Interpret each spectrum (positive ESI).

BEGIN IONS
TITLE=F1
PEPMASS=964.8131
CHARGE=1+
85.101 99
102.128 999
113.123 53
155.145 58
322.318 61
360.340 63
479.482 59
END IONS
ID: Fragments with one fitting formula: 102.128 C6H16N+, 85.101 C6H13+.

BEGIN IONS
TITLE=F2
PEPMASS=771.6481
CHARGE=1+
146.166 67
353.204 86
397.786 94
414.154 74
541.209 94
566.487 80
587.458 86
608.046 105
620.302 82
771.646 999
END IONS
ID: Ion formula C47H88NaO6+; adduct and structure open. This ion alone may not settle the call.

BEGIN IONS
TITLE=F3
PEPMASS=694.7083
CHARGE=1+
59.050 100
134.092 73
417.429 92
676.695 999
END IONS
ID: Ion formula C45H92NO3+; adduct and structure open.

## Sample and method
Source: Homo sapiens
MS platform: Thermo Q Exactive Orbitrap
Preparation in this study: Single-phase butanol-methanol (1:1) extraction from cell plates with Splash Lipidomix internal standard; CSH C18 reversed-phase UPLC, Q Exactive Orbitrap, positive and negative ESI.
Extract: butanol-methanol (1:1)
Material: LNCaP AI cells
Method: positive polarity, reversed-phase C18
Strain: LNCaP AI
This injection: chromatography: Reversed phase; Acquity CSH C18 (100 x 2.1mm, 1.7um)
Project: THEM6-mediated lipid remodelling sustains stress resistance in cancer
